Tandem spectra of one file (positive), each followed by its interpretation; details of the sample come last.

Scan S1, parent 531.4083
strong (>30%): 57.0708 [C4H9+] 105.0007 [C3H5O2S+]
medium (5-30%): 69.0706 [C5H9+] 71.0863 [C5H11+] 73.0291 [C3H5O2+] 85.1017 [C6H13+] 123.0111 [C3H7O3S+]
weak (<5%): 77.0062 [C2H5OS+] 97.1016 [C7H13+]
Result: [M+H]+ of C30H58O5S; probably CCCCCCCCCCCCOC(=O)CCSCCC(=O)OCCCCCCC(O)CCCCC or a near isomer. Likely class: Carboxylic acids and derivatives. Observed at 84.3 min.
Chance of each structure for C30H58O5S [M+H]+: Didodecyl 3,3'-sulphinylbispropionate, CCCCCCCCCCCCOC(=O)CC[S+]([O-])CCC(=O)OCCCCCCCCCCCC, p=30%; CCCCCCCCCCCCOC(=O)CCSCCC(=O)OCCCCCCC(O)CCCCC, p=5%; CCCCCCCCCCCCOC(=O)CCSCC(O)C(=O)OCCCCCCCCCCCC, p=4%; CC(C)CCCCCCCCCOC(=O)CC[S+]([O-])CCC(=O)OCCCCCCCCCC(C)C (in silico), p=3%; CCCCCCCCCCCCOC(=O)CCSCCC(=O)OCCCCCCCCCCCCO (in silico), p=3%; not listed, p=55%

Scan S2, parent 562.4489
strong (>30%): 105.0007 [C3H5O2S+]
medium (5-30%): 57.0708 [C4H9+] 69.0706 [C5H9+] 71.0862 [C5H11+] 73.0291 [C3H5O2+] 77.0063 [C2H5OS+] 85.1017 [C6H13+] 123.0111 [C3H7O3S+] 496.3441
weak (<5%): 97.1012 [C7H13+] 345.2047 505.3208
Result: C31H64NO5S+; most likely C31H60O5S as [M+NH4]+. No structure assigned. Observed at 84.3 min.

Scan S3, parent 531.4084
strong (>30%): 57.0708 [C4H9+] 105.0007 [C3H5O2S+]
medium (5-30%): 71.0863 [C5H11+] 73.0291 [C3H5O2+] 85.1017 [C6H13+] 97.1016 [C7H13+]
weak (<5%): 69.0706 [C5H9+] 77.0061 [C2H5OS+] 123.0110 [C3H7O3S+]
Result: [M+H]+ of C30H58O5S; probably CCCCCCCCCCCCOC(=O)CCSCCC(=O)OCCCCCCC(O)CCCCC or a near isomer. Likely class: Carboxylic acids and derivatives. Observed at 84.3 min.
Chance of each structure for C30H58O5S [M+H]+: Didodecyl 3,3'-sulphinylbispropionate, CCCCCCCCCCCCOC(=O)CC[S+]([O-])CCC(=O)OCCCCCCCCCCCC, p=30%; CCCCCCCCCCCCOC(=O)CCSCCC(=O)OCCCCCCC(O)CCCCC, p=5%; CCCCCCCCCCCCOC(=O)CCSCC(O)C(=O)OCCCCCCCCCCCC, p=4%; CC(C)CCCCCCCCCOC(=O)CC[S+]([O-])CCC(=O)OCCCCCCCCCC(C)C (in silico), p=3%; CCCCCCCCCCCCOC(=O)CCSCCC(=O)OCCCCCCCCCCCCO (in silico), p=3%; not listed, p=55%

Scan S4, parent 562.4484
strong (>30%): 105.0007 [C3H5O2S+]
medium (5-30%): 57.0708 [C4H9+] 71.0863 [C5H11+] 73.0291 [C3H5O2+] 77.0061 [C2H5OS+] 85.1017 [C6H13+] 111.1169 [C8H15+] 123.0112 [C3H7O3S+] 496.4546
weak (<5%): 69.0704 [C5H9+] 83.0864 [C6H11+] 124.1117
Result: C31H64NO5S+; most likely C31H60O5S as [M+NH4]+. No structure assigned. Observed at 84.3 min.

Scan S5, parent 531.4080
strong (>30%): 57.0708 [C4H9+] 105.0007 [C3H5O2S+]
medium (5-30%): 69.0706 [C5H9+] 71.0862 [C5H11+] 73.0291 [C3H5O2+] 77.0062 [C2H5OS+] 85.1017 [C6H13+] 97.1016 [C7H13+]
weak (<5%): 123.0112 [C3H7O3S+]
Result: [M+H]+ of C30H58O5S; probably CCCCCCCCCCCCOC(=O)CCSCCC(=O)OCCCCCCC(O)CCCCC or a near isomer. Observed at 84.3 min.
Chance of each structure for C30H58O5S [M+H]+: Didodecyl 3,3'-sulphinylbispropionate, CCCCCCCCCCCCOC(=O)CC[S+]([O-])CCC(=O)OCCCCCCCCCCCC, p=30%; CCCCCCCCCCCCOC(=O)CCSCCC(=O)OCCCCCCC(O)CCCCC, p=5%; CCCCCCCCCCCCOC(=O)CCSCC(O)C(=O)OCCCCCCCCCCCC, p=4%; CC(C)CCCCCCCCCOC(=O)CC[S+]([O-])CCC(=O)OCCCCCCCCCC(C)C (in silico), p=3%; CCCCCCCCCCCCOC(=O)CCSCCC(=O)OCCCCCCCCCCCCO (in silico), p=3%; not listed, p=55%

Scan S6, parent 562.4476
strong (>30%): 105.0007 [C3H5O2S+]
medium (5-30%): 57.0708 [C4H9+] 71.0862 [C5H11+] 73.0291 [C3H5O2+] 85.1017 [C6H13+] 97.1012 [C7H13+] 111.1170 [C8H15+] 123.0109 [C3H7O3S+] 345.2092
weak (<5%): 69.0707 [C5H9+] 255.2154 [C16H31S+]
Result: C31H64NO5S+; most likely C31H60O5S as [M+NH4]+. No structure assigned. Observed at 84.3 min.

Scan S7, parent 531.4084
strong (>30%): 57.0708 [C4H9+] 105.0007 [C3H5O2S+]
medium (5-30%): 69.0705 [C5H9+] 71.0862 [C5H11+] 73.0291 [C3H5O2+] 77.0062 [C2H5OS+] 85.1016 [C6H13+] 97.1016 [C7H13+]
weak (<5%): 123.0110 [C3H7O3S+]
Result: [M+H]+ of C30H58O5S; probably CCCCCCCCCCCCOC(=O)CCSCCC(=O)OCCCCCCC(O)CCCCC or a near isomer. Likely class: Carboxylic acids and derivatives. Observed at 84.3 min.
Chance of each structure for C30H58O5S [M+H]+: Didodecyl 3,3'-sulphinylbispropionate, CCCCCCCCCCCCOC(=O)CC[S+]([O-])CCC(=O)OCCCCCCCCCCCC, p=30%; CCCCCCCCCCCCOC(=O)CCSCCC(=O)OCCCCCCC(O)CCCCC, p=5%; CCCCCCCCCCCCOC(=O)CCSCC(O)C(=O)OCCCCCCCCCCCC, p=4%; CC(C)CCCCCCCCCOC(=O)CC[S+]([O-])CCC(=O)OCCCCCCCCCC(C)C (in silico), p=3%; CCCCCCCCCCCCOC(=O)CCSCCC(=O)OCCCCCCCCCCCCO (in silico), p=3%; not listed, p=55%

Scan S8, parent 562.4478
strong (>30%): 57.0708 [C4H9+] 105.0007 [C3H5O2S+]
medium (5-30%): 71.0862 [C5H11+] 73.0291 [C3H5O2+] 85.1017 [C6H13+] 97.1015 [C7H13+] 111.1169 [C8H15+] 123.0113 [C3H7O3S+]
weak (<5%): 69.0706 [C5H9+] 77.0065 [C2H5OS+] 83.0860 [C6H11+] 345.2100
Result: C31H64NO5S+; most likely C31H60O5S as [M+NH4]+. No structure assigned. Observed at 84.4 min.

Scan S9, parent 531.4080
strong (>30%): 57.0708 [C4H9+] 105.0007 [C3H5O2S+]
medium (5-30%): 69.0706 [C5H9+] 71.0862 [C5H11+] 73.0291 [C3H5O2+] 77.0061 [C2H5OS+] 85.1017 [C6H13+] 97.1015 [C7H13+]
Result: [M+H]+ of C30H58O5S; probably CCCCCCCCCCCCOC(=O)CCSCCC(=O)OCCCCCCC(O)CCCCC or a near isomer. Likely class: Carboxylic acids and derivatives. Observed at 84.4 min.
Chance of each structure for C30H58O5S [M+H]+: Didodecyl 3,3'-sulphinylbispropionate, CCCCCCCCCCCCOC(=O)CC[S+]([O-])CCC(=O)OCCCCCCCCCCCC, p=30%; CCCCCCCCCCCCOC(=O)CCSCCC(=O)OCCCCCCC(O)CCCCC, p=5%; CCCCCCCCCCCCOC(=O)CCSCC(O)C(=O)OCCCCCCCCCCCC, p=4%; CC(C)CCCCCCCCCOC(=O)CC[S+]([O-])CCC(=O)OCCCCCCCCCC(C)C (in silico), p=3%; CCCCCCCCCCCCOC(=O)CCSCCC(=O)OCCCCCCCCCCCCO (in silico), p=3%; not listed, p=55%

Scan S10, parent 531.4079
strong (>30%): 57.0707 [C4H9+] 105.0007 [C3H5O2S+]
medium (5-30%): 69.0706 [C5H9+] 71.0862 [C5H11+] 73.0291 [C3H5O2+] 85.1017 [C6H13+] 97.1015 [C7H13+]
weak (<5%): 77.0062 [C2H5OS+] 123.0110 [C3H7O3S+]
Result: [M+H]+ of C30H58O5S; probably CCCCCCCCCCCCOC(=O)CCSCCC(=O)OCCCCCCC(O)CCCCC or a near isomer. Likely class: Carboxylic acids and derivatives. Observed at 84.4 min.
Chance of each structure for C30H58O5S [M+H]+: Didodecyl 3,3'-sulphinylbispropionate, CCCCCCCCCCCCOC(=O)CC[S+]([O-])CCC(=O)OCCCCCCCCCCCC, p=30%; CCCCCCCCCCCCOC(=O)CCSCCC(=O)OCCCCCCC(O)CCCCC, p=5%; CCCCCCCCCCCCOC(=O)CCSCC(O)C(=O)OCCCCCCCCCCCC, p=4%; CC(C)CCCCCCCCCOC(=O)CC[S+]([O-])CCC(=O)OCCCCCCCCCC(C)C (in silico), p=3%; CCCCCCCCCCCCOC(=O)CCSCCC(=O)OCCCCCCCCCCCCO (in silico), p=3%; not listed, p=55%

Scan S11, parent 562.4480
strong (>30%): 105.0007 [C3H5O2S+]
medium (5-30%): 57.0708 [C4H9+] 69.0706 [C5H9+] 71.0862 [C5H11+] 73.0291 [C3H5O2+] 85.1017 [C6H13+] 97.1015 [C7H13+] 99.1172 [C7H15+] 111.1168 [C8H15+] 123.0109 [C3H7O3S+] 345.2081
weak (<5%): 83.0861 [C6H11+]
Result: C31H64NO5S+; most likely C31H60O5S as [M+NH4]+. No structure assigned. Observed at 84.4 min.

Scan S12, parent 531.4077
strong (>30%): 57.0708 [C4H9+] 105.0007 [C3H5O2S+]
medium (5-30%): 69.0706 [C5H9+] 71.0862 [C5H11+] 73.0291 [C3H5O2+] 77.0062 [C2H5OS+] 85.1016 [C6H13+] 97.1015 [C7H13+] 123.0111 [C3H7O3S+]
Result: [M+H]+ of C30H58O5S; probably CCCCCCCCCCCCOC(=O)CCSCCC(=O)OCCCCCCC(O)CCCCC or a near isomer. Likely class: Carboxylic acids and derivatives. Observed at 84.4 min.
Chance of each structure for C30H58O5S [M+H]+: Didodecyl 3,3'-sulphinylbispropionate, CCCCCCCCCCCCOC(=O)CC[S+]([O-])CCC(=O)OCCCCCCCCCCCC, p=30%; CCCCCCCCCCCCOC(=O)CCSCCC(=O)OCCCCCCC(O)CCCCC, p=5%; CCCCCCCCCCCCOC(=O)CCSCC(O)C(=O)OCCCCCCCCCCCC, p=4%; CC(C)CCCCCCCCCOC(=O)CC[S+]([O-])CCC(=O)OCCCCCCCCCC(C)C (in silico), p=3%; CCCCCCCCCCCCOC(=O)CCSCCC(=O)OCCCCCCCCCCCCO (in silico), p=3%; not listed, p=55%

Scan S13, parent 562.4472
strong (>30%): 71.0862 [C5H11+] 105.0007 [C3H5O2S+]
medium (5-30%): 57.0708 [C4H9+] 69.0707 [C5H9+] 73.0290 [C3H5O2+] 85.1016 [C6H13+] 97.1014 [C7H13+] 123.0108 [C3H7O3S+] 345.2088
weak (<5%): 111.1172 [C8H15+] 500.6765
Result: C31H64NO5S+; most likely C31H60O5S as [M+NH4]+. No structure assigned. Observed at 84.4 min.

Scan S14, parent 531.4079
strong (>30%): 57.0708 [C4H9+] 105.0007 [C3H5O2S+]
medium (5-30%): 69.0706 [C5H9+] 71.0862 [C5H11+] 73.0291 [C3H5O2+] 77.0062 [C2H5OS+] 85.1017 [C6H13+] 97.1015 [C7H13+]
weak (<5%): 123.0107 [C3H7O3S+]
Result: [M+H]+ of C30H58O5S; probably CCCCCCCCCCCCOC(=O)CCSCCC(=O)OCCCCCCC(O)CCCCC or a near isomer. Likely class: Carboxylic acids and derivatives. Observed at 84.4 min.
Chance of each structure for C30H58O5S [M+H]+: Didodecyl 3,3'-sulphinylbispropionate, CCCCCCCCCCCCOC(=O)CC[S+]([O-])CCC(=O)OCCCCCCCCCCCC, p=30%; CCCCCCCCCCCCOC(=O)CCSCCC(=O)OCCCCCCC(O)CCCCC, p=5%; CCCCCCCCCCCCOC(=O)CCSCC(O)C(=O)OCCCCCCCCCCCC, p=4%; CC(C)CCCCCCCCCOC(=O)CC[S+]([O-])CCC(=O)OCCCCCCCCCC(C)C (in silico), p=3%; CCCCCCCCCCCCOC(=O)CCSCCC(=O)OCCCCCCCCCCCCO (in silico), p=3%; not listed, p=55%

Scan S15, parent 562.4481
strong (>30%): 105.0007 [C3H5O2S+]
medium (5-30%): 57.0707 [C4H9+] 69.0705 [C5H9+] 71.0863 [C5H11+] 73.0291 [C3H5O2+] 85.1017 [C6H13+] 97.1015 [C7H13+] 123.0109 [C3H7O3S+]
weak (<5%): 55.0189 [C3H3O+] 83.0860 [C6H11+] 345.2085
Result: C31H64NO5S+; most likely C31H60O5S as [M+NH4]+. No structure assigned. Observed at 84.4 min.

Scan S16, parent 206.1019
strong (>30%): 73.0291 [C3H5O2+] 160.0964 [C7H14NO3+] 206.1016 [C8H16NO5+ (precursor)]
medium (5-30%): 88.0761 [C4H10NO+] 114.0913 [C6H12NO+]
Result: C8H16NO5+; most likely C8H15NO5 as [M+H]+. No structure assigned. Likely class: Carboxylic acids and derivatives. Observed at 84.4 min.
Chance of each structure for C8H15NO5 [M+H]+: O=COCCN(CCO)CCOC=O (in silico), p=12%; not listed, p=88%

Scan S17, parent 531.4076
strong (>30%): 105.0007 [C3H5O2S+]
medium (5-30%): 57.0708 [C4H9+] 69.0705 [C5H9+] 71.0862 [C5H11+] 73.0291 [C3H5O2+] 77.0062 [C2H5OS+] 85.1017 [C6H13+] 97.1015 [C7H13+] 123.0109 [C3H7O3S+]
weak (<5%): 111.1169 [C8H15+]
Result: [M+H]+ of C30H58O5S; probably CCCCCCCCCCCCOC(=O)CCSCCC(=O)OCCCCCCC(O)CCCCC or a near isomer. Likely class: Carboxylic acids and derivatives. Observed at 84.5 min.
Chance of each structure for C30H58O5S [M+H]+: Didodecyl 3,3'-sulphinylbispropionate, CCCCCCCCCCCCOC(=O)CC[S+]([O-])CCC(=O)OCCCCCCCCCCCC, p=30%; CCCCCCCCCCCCOC(=O)CCSCCC(=O)OCCCCCCC(O)CCCCC, p=5%; CCCCCCCCCCCCOC(=O)CCSCC(O)C(=O)OCCCCCCCCCCCC, p=4%; CC(C)CCCCCCCCCOC(=O)CC[S+]([O-])CCC(=O)OCCCCCCCCCC(C)C (in silico), p=3%; CCCCCCCCCCCCOC(=O)CCSCCC(=O)OCCCCCCCCCCCCO (in silico), p=3%; not listed, p=55%

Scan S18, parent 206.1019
strong (>30%): 73.0291 [C3H5O2+] 160.0964 [C7H14NO3+] 206.1016 [C8H16NO5+ (precursor)]
medium (5-30%): 88.0760 [C4H10NO+] 114.0915 [C6H12NO+]
Result: C8H16NO5+; most likely C8H15NO5 as [M+H]+. No structure assigned. Likely class: Carboxylic acids and derivatives. Observed at 84.5 min.
Chance of each structure for C8H15NO5 [M+H]+: O=COCCN(CCO)CCOC=O (in silico), p=12%; not listed, p=88%

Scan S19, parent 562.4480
strong (>30%): 105.0006 [C3H5O2S+]
medium (5-30%): 57.0708 [C4H9+] 69.0708 [C5H9+] 71.0863 [C5H11+] 73.0291 [C3H5O2+] 85.1017 [C6H13+] 97.1013 [C7H13+] 123.0110 [C3H7O3S+] 345.2082
weak (<5%): 83.0861 [C6H11+] 111.1172 [C8H15+]
Result: C31H64NO5S+; most likely C31H60O5S as [M+NH4]+. No structure assigned. Observed at 84.5 min.

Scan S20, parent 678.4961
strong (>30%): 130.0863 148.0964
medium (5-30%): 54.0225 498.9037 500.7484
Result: Tentative formulas, best first: C39H68NO8+, score 0.26. Small ions: 148.0964 C6H14NO3+. Observed at 84.5 min.

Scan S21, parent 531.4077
strong (>30%): 57.0707 [C4H9+] 105.0006 [C3H5O2S+]
medium (5-30%): 69.0706 [C5H9+] 71.0862 [C5H11+] 73.0290 [C3H5O2+] 77.0062 [C2H5OS+] 85.1017 [C6H13+] 97.1017 [C7H13+]
Result: [M+H]+ of C30H58O5S; probably CCCCCCCCCCCCOC(=O)CCSCCC(=O)OCCCCCCC(O)CCCCC or a near isomer. Likely class: Carboxylic acids and derivatives. Observed at 84.5 min.
Chance of each structure for C30H58O5S [M+H]+: Didodecyl 3,3'-sulphinylbispropionate, CCCCCCCCCCCCOC(=O)CC[S+]([O-])CCC(=O)OCCCCCCCCCCCC, p=30%; CCCCCCCCCCCCOC(=O)CCSCCC(=O)OCCCCCCC(O)CCCCC, p=5%; CCCCCCCCCCCCOC(=O)CCSCC(O)C(=O)OCCCCCCCCCCCC, p=4%; CC(C)CCCCCCCCCOC(=O)CC[S+]([O-])CCC(=O)OCCCCCCCCCC(C)C (in silico), p=3%; CCCCCCCCCCCCOC(=O)CCSCCC(=O)OCCCCCCCCCCCCO (in silico), p=3%; not listed, p=55%

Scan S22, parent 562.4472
strong (>30%): 57.0707 [C4H9+] 105.0007 [C3H5O2S+]
medium (5-30%): 71.0863 [C5H11+] 73.0291 [C3H5O2+] 85.1017 [C6H13+] 97.1015 [C7H13+] 111.1169 [C8H15+] 123.0109 [C3H7O3S+] 345.2079
Result: C31H64NO5S+; most likely C31H60O5S as [M+NH4]+. No structure assigned. Observed at 84.5 min.

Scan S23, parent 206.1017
strong (>30%): 73.0291 [C3H5O2+] 160.0964 [C7H14NO3+] 206.1019 [C8H16NO5+ (precursor)]
medium (5-30%): 88.0761 [C4H10NO+] 114.0914 [C6H12NO+]
weak (<5%): 91.8838
Result: C8H16NO5+; most likely C8H15NO5 as [M+H]+. No structure assigned. Likely class: Carboxylic acids and derivatives. Observed at 84.5 min.
Chance of each structure for C8H15NO5 [M+H]+: O=COCCN(CCO)CCOC=O (in silico), p=12%; not listed, p=88%

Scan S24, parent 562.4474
strong (>30%): 105.0007 [C3H5O2S+]
medium (5-30%): 57.0708 [C4H9+] 69.0705 [C5H9+] 71.0863 [C5H11+] 73.0291 [C3H5O2+] 85.1017 [C6H13+] 97.1015 [C7H13+] 111.1166 [C8H15+] 123.0107 [C3H7O3S+] 345.2069
Result: C31H64NO5S+; most likely C31H60O5S as [M+NH4]+. No structure assigned. Observed at 84.5 min.

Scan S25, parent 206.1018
strong (>30%): 73.0291 [C3H5O2+] 160.0965 [C7H14NO3+] 206.1022 [C8H16NO5+ (precursor)]
medium (5-30%): 88.0761 [C4H10NO+] 114.0915 [C6H12NO+]
Result: C8H16NO5+; most likely C8H15NO5 as [M+H]+. No structure assigned. Likely class: Carboxylic acids and derivatives. Observed at 84.5 min.
Chance of each structure for C8H15NO5 [M+H]+: O=COCCN(CCO)CCOC=O (in silico), p=12%; not listed, p=88%

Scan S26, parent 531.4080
strong (>30%): 57.0707 [C4H9+] 105.0007 [C3H5O2S+]
medium (5-30%): 69.0707 [C5H9+] 71.0862 [C5H11+] 73.0291 [C3H5O2+] 77.0062 [C2H5OS+] 85.1017 [C6H13+] 97.1014 [C7H13+]
weak (<5%): 123.0107 [C3H7O3S+]
Result: [M+H]+ of C30H58O5S; probably CCCCCCCCCCCCOC(=O)CCSCCC(=O)OCCCCCCC(O)CCCCC or a near isomer. Likely class: Carboxylic acids and derivatives. Observed at 84.5 min.
Chance of each structure for C30H58O5S [M+H]+: Didodecyl 3,3'-sulphinylbispropionate, CCCCCCCCCCCCOC(=O)CC[S+]([O-])CCC(=O)OCCCCCCCCCCCC, p=30%; CCCCCCCCCCCCOC(=O)CCSCCC(=O)OCCCCCCC(O)CCCCC, p=5%; CCCCCCCCCCCCOC(=O)CCSCC(O)C(=O)OCCCCCCCCCCCC, p=4%; CC(C)CCCCCCCCCOC(=O)CC[S+]([O-])CCC(=O)OCCCCCCCCCC(C)C (in silico), p=3%; CCCCCCCCCCCCOC(=O)CCSCCC(=O)OCCCCCCCCCCCCO (in silico), p=3%; not listed, p=55%

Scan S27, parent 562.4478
strong (>30%): 105.0007 [C3H5O2S+]
medium (5-30%): 57.0707 [C4H9+] 71.0863 [C5H11+] 73.0291 [C3H5O2+] 85.1017 [C6H13+] 97.1016 [C7H13+] 123.0111 [C3H7O3S+]
weak (<5%): 69.0705 [C5H9+] 111.1166 [C8H15+]
Result: C31H64NO5S+; most likely C31H60O5S as [M+NH4]+. No structure assigned. Observed at 84.5 min.

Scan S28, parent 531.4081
strong (>30%): 105.0007 [C3H5O2S+]
medium (5-30%): 57.0708 [C4H9+] 69.0706 [C5H9+] 71.0863 [C5H11+] 73.0291 [C3H5O2+] 77.0061 [C2H5OS+] 85.1017 [C6H13+] 97.1014 [C7H13+]
weak (<5%): 111.1169 [C8H15+] 123.0112 [C3H7O3S+]
Result: [M+H]+ of C30H58O5S; probably CCCCCCCCCCCCOC(=O)CCSCCC(=O)OCCCCCCC(O)CCCCC or a near isomer. Observed at 84.6 min.
Chance of each structure for C30H58O5S [M+H]+: Didodecyl 3,3'-sulphinylbispropionate, CCCCCCCCCCCCOC(=O)CC[S+]([O-])CCC(=O)OCCCCCCCCCCCC, p=30%; CCCCCCCCCCCCOC(=O)CCSCCC(=O)OCCCCCCC(O)CCCCC, p=5%; CCCCCCCCCCCCOC(=O)CCSCC(O)C(=O)OCCCCCCCCCCCC, p=4%; CC(C)CCCCCCCCCOC(=O)CC[S+]([O-])CCC(=O)OCCCCCCCCCC(C)C (in silico), p=3%; CCCCCCCCCCCCOC(=O)CCSCCC(=O)OCCCCCCCCCCCCO (in silico), p=3%; not listed, p=55%

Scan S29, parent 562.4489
strong (>30%): 105.0008 [C3H5O2S+]
medium (5-30%): 57.0708 [C4H9+] 71.0862 [C5H11+] 73.0291 [C3H5O2+] 85.1016 [C6H13+] 91.8858 97.1015 [C7H13+] 123.0112 [C3H7O3S+] 323.1003 496.4546 503.3292
weak (<5%): 95.0751 329.3674
Result: C31H64NO5S+; most likely C31H60O5S as [M+NH4]+. No structure assigned. Observed at 84.6 min.

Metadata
Sample origin: Streptomyces coelicolor
MS platform: Diones UltiMate 3000
Preparation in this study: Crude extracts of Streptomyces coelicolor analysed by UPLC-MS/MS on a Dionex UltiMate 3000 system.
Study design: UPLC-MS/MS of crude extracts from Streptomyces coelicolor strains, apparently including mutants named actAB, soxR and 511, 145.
Data set: Streptomyces data August 2019
Tags: Streptomyces
